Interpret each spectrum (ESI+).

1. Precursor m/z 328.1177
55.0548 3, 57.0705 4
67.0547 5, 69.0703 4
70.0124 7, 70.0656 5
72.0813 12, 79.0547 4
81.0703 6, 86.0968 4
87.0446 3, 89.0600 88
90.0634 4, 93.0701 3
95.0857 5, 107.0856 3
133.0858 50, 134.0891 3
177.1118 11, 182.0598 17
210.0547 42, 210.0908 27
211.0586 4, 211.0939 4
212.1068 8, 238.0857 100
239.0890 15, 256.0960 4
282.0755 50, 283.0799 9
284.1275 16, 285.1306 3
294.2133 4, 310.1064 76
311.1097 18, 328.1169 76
Ion C18H18NO5+, likely [M+H]+ of C18H17NO5; structure open. Eluted at 133 s.

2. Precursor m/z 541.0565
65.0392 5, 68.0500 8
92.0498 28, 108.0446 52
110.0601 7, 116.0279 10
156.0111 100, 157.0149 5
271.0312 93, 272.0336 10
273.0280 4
Possibly a dimer of the ion at 271.0312. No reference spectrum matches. No confident formula. By mass alone: 110.0601 C6H8NO+, 108.0446 C6H6NO+, 92.0498 C6H6N+, 68.0500 C4H6N+. Eluted at 138 s.

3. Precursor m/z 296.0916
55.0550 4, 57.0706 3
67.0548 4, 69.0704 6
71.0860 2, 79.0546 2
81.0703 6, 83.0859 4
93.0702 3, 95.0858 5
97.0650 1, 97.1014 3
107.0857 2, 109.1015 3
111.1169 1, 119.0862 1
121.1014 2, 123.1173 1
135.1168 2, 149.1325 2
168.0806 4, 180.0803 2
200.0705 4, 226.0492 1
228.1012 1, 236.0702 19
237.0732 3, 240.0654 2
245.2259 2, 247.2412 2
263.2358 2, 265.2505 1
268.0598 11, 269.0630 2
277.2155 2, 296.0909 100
Tentative composition C17H14NO4+. Eluted at 124 s.

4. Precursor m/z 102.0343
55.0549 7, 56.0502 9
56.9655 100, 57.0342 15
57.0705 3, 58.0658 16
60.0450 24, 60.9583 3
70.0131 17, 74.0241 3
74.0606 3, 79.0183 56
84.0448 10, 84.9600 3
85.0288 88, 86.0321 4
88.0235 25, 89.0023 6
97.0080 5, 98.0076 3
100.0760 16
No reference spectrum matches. No confident formula. Eluted at 39 s.

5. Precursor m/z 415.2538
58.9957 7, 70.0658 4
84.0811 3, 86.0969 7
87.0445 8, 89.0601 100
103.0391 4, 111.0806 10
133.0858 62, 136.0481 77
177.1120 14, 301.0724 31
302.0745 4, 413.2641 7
[M+H]+ of C18H38O10, probably Nonaethylene glycol, OCCOCCOCCOCCOCCOCCOCCOCCOCCO. Confidence 0.79. Eluted at 136 s.
Fragment ions: 87.0445 C4H7O2+ | 89.0601 C4H9O2+ (piece *CCOCCO) | 111.0806 C7H11O+ | 133.0858 C6H13O3+ (piece *CCOCCOCCO) | 177.1120 C8H17O4+ (piece *CCOCCOCCOCCO)
Ranked candidates for C18H38O10 [M+H]+: Nonaethylene glycol, OCCOCCOCCOCCOCCOCCOCCOCCOCCO, p=0.79 | other, p=0.21

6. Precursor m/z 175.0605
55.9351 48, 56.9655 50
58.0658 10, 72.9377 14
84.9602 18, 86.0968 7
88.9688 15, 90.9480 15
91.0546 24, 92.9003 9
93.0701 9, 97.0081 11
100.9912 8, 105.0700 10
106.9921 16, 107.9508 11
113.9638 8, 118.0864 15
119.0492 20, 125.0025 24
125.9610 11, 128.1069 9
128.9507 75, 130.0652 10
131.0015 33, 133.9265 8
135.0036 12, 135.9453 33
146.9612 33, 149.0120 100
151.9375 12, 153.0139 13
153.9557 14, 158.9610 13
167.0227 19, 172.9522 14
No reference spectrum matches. No confident formula. By mass alone: 105.0700 C8H9+. Eluted at 118 s.

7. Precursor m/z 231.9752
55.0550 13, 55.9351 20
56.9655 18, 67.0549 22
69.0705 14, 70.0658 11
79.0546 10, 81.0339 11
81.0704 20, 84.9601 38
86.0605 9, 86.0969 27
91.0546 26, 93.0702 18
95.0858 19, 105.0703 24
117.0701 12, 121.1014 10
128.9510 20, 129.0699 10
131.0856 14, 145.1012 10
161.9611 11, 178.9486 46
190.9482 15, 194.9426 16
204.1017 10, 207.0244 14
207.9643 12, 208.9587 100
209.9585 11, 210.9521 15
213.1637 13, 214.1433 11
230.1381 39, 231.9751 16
Reads as inorganic or metal-containing ion. Confidence 0.80. Eluted at 24 s.

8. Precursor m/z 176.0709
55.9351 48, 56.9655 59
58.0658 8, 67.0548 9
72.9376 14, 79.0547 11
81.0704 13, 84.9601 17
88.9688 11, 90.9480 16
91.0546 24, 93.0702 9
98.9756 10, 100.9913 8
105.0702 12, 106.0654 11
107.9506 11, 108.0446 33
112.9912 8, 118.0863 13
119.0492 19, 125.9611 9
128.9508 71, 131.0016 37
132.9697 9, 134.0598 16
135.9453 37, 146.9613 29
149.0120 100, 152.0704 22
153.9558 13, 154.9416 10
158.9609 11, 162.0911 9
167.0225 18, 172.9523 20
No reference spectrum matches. No confident formula. Mass differences fit C2H2O to 134.0598. By mass alone: 134.0598 C8H8NO+, 108.0446 C6H6NO+, 106.0654 C7H8N+, 105.0702 C8H9+, 93.0702 C7H9+, 91.0546 C7H7+, 81.0704 C6H9+, 79.0547 C6H7+, 67.0548 C5H7+. Eluted at 54 s.

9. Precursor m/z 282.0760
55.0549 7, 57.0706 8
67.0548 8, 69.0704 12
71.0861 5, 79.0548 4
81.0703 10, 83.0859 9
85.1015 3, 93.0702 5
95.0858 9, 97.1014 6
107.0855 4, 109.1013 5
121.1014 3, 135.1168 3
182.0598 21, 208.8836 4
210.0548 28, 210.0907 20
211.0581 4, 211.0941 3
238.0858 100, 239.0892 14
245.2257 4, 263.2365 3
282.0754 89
Tentative composition C16H12NO4+. Confidence 0.66. Eluted at 30 s.
Fragment ions: 182.0598 C12H8NO+ | 210.0548 C13H8NO2+ | 238.0858 C15H12NO2+ | 282.0754 precursor

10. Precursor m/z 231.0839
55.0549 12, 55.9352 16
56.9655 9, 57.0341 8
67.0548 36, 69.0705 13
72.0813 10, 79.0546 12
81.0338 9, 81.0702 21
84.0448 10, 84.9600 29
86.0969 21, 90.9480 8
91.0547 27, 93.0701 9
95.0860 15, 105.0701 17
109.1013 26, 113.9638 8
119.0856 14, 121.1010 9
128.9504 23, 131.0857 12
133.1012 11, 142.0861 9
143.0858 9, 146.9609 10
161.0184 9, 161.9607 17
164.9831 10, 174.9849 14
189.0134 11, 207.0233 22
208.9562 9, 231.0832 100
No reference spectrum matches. No confident formula. By mass alone: 143.0858 C11H11+, 133.1012 C10H13+, 131.0857 C10H11+, 119.0856 C9H11+, 105.0701 C8H9+, 93.0701 C7H9+, 91.0547 C7H7+, 84.0448 C4H6NO+, 81.0702 C6H9+, 81.0338 C5H5O+, 79.0546 C6H7+, 72.0813 C4H10N+, 69.0705 C5H9+, 67.0548 C5H7+. Eluted at 53 s.

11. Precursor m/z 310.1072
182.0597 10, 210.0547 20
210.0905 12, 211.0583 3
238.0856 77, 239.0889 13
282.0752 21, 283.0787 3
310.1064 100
Tentative composition C18H16NO4+. Eluted at 133 s.

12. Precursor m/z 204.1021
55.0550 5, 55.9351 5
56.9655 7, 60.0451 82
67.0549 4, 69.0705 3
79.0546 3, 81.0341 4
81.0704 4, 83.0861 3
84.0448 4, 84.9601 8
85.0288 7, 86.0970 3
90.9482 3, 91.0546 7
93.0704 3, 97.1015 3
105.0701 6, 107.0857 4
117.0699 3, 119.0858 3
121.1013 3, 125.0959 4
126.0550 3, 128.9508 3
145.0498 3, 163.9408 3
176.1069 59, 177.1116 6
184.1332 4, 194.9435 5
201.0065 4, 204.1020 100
Tentative composition C12H14NO2+. The call may need more than this one scan. Confidence 0.82. Eluted at 78 s.
Fragment ions: 55.0550 C4H7+ | 60.0451 C2H6NO+ | 67.0549 C5H7+ | 79.0546 C6H7+ | 81.0341 C5H5O+ | 81.0704 C6H9+ | 84.0448 C4H6NO+ | 85.0288 C4H5O2+ | 91.0546 C7H7+ | 93.0704 C7H9+ | 105.0701 C8H9+ | 107.0857 C8H11+ | 176.1069 C11H14NO+ | 204.1020 precursor

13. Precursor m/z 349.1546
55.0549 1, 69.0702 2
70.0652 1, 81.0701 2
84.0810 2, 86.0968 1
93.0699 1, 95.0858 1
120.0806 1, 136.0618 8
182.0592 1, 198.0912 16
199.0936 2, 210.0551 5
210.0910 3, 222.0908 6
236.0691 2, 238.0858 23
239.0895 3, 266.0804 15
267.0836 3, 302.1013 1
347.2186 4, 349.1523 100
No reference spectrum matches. No confident formula. By mass alone: 136.0618 C5H6N5+, 86.0968 C5H12N+, 84.0810 C5H10N+, 81.0701 C6H9+, 69.0702 C5H9+. Eluted at 136 s.

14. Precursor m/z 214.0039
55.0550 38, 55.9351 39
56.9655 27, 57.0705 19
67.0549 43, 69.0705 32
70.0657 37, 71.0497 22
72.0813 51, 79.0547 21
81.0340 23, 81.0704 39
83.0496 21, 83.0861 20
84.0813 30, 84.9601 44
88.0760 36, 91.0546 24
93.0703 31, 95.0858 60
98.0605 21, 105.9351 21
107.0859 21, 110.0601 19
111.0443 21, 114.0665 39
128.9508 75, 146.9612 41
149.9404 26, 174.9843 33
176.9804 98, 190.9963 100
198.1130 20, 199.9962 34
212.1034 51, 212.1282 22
Reads as inorganic or metal-containing ion. This scan alone may not settle the call. Confidence 0.78. Eluted at 18 s.

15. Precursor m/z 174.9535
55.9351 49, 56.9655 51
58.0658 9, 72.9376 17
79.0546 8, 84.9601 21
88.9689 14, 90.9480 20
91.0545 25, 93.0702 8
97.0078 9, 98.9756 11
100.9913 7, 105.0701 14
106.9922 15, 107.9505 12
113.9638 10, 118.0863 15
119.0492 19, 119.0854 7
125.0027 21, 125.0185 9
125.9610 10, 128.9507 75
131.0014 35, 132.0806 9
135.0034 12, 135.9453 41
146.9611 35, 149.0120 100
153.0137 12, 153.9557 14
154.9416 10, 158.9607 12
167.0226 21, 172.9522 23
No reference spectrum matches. No confident formula. Eluted at 46 s.

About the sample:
Mass spectrometer: Q Exactive Plus
Method: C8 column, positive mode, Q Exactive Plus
Run type: pooled QC
Data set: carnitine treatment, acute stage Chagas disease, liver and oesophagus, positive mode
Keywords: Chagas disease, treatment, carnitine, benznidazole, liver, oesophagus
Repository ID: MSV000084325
